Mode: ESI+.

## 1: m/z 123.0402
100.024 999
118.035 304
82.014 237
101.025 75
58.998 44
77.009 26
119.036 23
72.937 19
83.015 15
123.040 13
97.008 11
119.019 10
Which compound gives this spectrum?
Reads as magnesium adduct ion (MgC4H7N2O+). tR 0.2 min.

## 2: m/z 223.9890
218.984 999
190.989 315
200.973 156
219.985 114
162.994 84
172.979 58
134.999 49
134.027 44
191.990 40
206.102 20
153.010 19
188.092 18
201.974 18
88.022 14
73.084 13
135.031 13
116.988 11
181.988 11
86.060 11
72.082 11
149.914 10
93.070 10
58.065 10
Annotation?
Reads as metal adduct ion. tR 0.2 min.

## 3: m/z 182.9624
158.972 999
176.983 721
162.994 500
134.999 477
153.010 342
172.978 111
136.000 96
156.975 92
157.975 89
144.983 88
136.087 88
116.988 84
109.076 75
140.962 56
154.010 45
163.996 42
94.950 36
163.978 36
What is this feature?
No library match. Formula: undetermined. tR 0.3 min.

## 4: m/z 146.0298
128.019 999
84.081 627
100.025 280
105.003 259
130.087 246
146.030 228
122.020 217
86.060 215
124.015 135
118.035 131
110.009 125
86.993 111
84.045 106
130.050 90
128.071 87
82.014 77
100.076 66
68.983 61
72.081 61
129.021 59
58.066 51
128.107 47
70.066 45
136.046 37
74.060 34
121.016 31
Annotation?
Reads as magnesium adduct ion (MgC3H8NO4+). tR 0.3 min.

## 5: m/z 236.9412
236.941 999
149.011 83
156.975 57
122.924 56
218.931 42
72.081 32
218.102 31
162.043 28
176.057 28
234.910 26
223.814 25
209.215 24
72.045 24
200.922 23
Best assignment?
Reads as inorganic or metal-containing ion. This scan alone may not settle the call. tR 0.3 min.

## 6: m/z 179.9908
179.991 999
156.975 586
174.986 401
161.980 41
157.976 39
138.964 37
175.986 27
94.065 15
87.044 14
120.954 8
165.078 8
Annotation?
Reads as inorganic or metal-containing ion. tR 0.3 min.

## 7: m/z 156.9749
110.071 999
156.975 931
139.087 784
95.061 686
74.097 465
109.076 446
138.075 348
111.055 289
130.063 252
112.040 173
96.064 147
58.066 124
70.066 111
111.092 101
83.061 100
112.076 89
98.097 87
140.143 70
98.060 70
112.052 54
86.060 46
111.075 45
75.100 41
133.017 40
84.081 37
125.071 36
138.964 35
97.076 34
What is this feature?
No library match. Formula: undetermined. tR 0.3 min.

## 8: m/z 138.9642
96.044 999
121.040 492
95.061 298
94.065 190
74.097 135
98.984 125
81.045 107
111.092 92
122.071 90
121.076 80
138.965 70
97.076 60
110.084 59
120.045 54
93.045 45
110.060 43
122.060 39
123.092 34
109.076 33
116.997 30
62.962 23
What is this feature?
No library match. Formula: undetermined. tR 0.3 min.

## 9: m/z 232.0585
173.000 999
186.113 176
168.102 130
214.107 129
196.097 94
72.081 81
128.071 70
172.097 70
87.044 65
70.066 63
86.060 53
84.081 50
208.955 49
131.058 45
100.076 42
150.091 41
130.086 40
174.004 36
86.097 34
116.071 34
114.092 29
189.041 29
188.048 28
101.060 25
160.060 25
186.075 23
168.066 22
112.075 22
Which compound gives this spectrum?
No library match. Formula: undetermined. Fragments with one fitting formula: 128.071 C6H10NO2+, 87.044 C4H7O2+, 86.060 C4H8NO+, 72.081 C4H10N+, 70.066 C4H8N+. tR 0.3 min.

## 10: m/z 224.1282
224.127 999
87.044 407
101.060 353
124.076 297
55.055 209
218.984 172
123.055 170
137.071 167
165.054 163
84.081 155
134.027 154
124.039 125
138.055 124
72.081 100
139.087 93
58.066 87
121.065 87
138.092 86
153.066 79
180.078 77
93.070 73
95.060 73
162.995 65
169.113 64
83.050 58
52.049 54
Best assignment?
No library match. Ranked ion formulas (unconfirmed): C12H18NO3+, score 0.50. The first would be C12H17NO3 as [M+H]+. If C12H18NO3+: assigned ions: 165.054 C9H9O3+, 138.092 C8H12NO+, 138.055 C7H8NO2+, 124.076 C7H10NO+, 124.039 C6H6NO2+, 121.065 C8H9O+, 101.060 C5H9O2+, 93.070 C7H9+, 87.044 C4H7O2+, 84.081 C5H10N+, 83.050 C5H7O+, 72.081 C4H10N+, 58.066 C3H8N+, 55.055 C4H7+. Losses from the precursor: C3H9N to 165.054. tR 0.3 min.

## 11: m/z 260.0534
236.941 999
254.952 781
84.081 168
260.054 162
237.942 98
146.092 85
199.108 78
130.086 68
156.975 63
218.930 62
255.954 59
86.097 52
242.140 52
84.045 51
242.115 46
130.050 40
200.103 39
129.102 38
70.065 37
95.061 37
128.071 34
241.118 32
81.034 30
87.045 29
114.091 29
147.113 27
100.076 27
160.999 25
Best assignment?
Ion formula probably C8H15KNO6+. Another ion of the same compound would help confirm this. Much of the strong signal is not assigned to this ion. tR 0.3 min.

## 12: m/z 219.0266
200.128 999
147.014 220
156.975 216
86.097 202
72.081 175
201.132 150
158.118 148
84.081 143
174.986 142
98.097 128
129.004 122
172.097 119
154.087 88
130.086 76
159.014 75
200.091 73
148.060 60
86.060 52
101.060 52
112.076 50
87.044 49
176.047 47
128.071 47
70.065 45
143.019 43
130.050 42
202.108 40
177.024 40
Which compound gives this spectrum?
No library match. Formula: undetermined. Fragments with one fitting formula: 86.060 C4H8NO+. tR 0.3 min.

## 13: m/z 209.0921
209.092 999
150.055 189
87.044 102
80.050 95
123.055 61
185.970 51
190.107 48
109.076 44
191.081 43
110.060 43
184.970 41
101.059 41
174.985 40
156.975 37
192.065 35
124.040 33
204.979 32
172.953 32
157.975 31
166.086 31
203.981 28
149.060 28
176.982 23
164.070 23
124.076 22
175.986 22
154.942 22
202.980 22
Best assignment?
Likely formula C10H12N2O3 ([M+H]+, ion C10H13N2O3+). tR 0.3 min.
Chance of each structure for C10H12N2O3 [M+H]+: 0.08 Picamilon, O=C(O)CCCNC(=O)c1cccnc1; 0.03 4-(pyridine-4-carbonylamino)butanoic acid, O=C(O)CCCNC(=O)c1ccncc1; 0.89 none of these
Peak formulas, by exact mass: m/z 209.092 C10H13N2O3+ precursor; m/z 192.065 C10H10NO3+ (loss of NH3); m/z 191.081 C10H11N2O2+ (loss of H2O); m/z 166.086 C9H12NO2+ (loss of HNCO); m/z 164.070 C9H10NO2+ (loss of CH3NO); m/z 150.055 C8H8NO2+ (loss of C2H5NO); m/z 149.060 C9H9O2+ (loss of CH4N2O); m/z 124.076 C7H10NO+ (loss of C3H3NO2); m/z 124.040 C6H6NO2+ (loss of C4H7NO); m/z 123.055 C6H7N2O+ (loss of C4H6O2); m/z 110.060 C6H8NO+ (loss of C4H5NO2); m/z 109.076 C6H9N2+ (loss of C4H4O3); m/z 101.059 C5H9O2+ (loss of C5H4N2O); m/z 87.044 C4H7O2+ (loss of C6H6N2O); m/z 80.050 C5H6N+ (loss of C5H7NO3)

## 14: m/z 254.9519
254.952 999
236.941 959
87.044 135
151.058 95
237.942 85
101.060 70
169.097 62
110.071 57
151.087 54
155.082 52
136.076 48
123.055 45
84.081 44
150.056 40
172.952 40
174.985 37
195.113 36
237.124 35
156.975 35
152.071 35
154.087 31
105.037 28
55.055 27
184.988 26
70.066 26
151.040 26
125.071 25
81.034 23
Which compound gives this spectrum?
Reads as inorganic or metal-containing ion. This scan alone may not settle the call. tR 0.3 min.

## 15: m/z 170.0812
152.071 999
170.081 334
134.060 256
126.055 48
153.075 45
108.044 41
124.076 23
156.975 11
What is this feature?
Likely pyridoxine, Cc1ncc(CO)c(CO)c1O (C8H11NO3, [M+H]+). Likely class: Pyridines and derivatives. tR 0.3 min.
Chance of each structure for C8H11NO3 [M+H]+: 0.80 pyridoxine, Cc1ncc(CO)c(CO)c1O; 0.20 none of these
Peak formulas, by exact mass: m/z 170.081 C8H12NO3+ precursor; m/z 152.071 C8H10NO2+ (loss of H2O); m/z 134.060 C8H8NO+ (loss of 2 H2O); m/z 126.055 C6H8NO2+ (loss of C2H4O); m/z 108.044 C6H6NO+ (loss of C2H6O2)

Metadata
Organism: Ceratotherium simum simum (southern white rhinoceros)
Instrument: Q Exactive
Study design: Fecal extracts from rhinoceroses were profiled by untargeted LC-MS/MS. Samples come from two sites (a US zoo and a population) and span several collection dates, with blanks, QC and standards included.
This injection: material: feces; latitude and longitude as deposited: 32.88 N, 117.23 W; sex: female; health: healthy; extract: methanol-water (1:1); method: C18 reverse phase, positive ESI, Q Exactive; setting: zoo
Data set: SD Zoo - Rhino fecal samples 2019
Keywords: Rhino, fecal
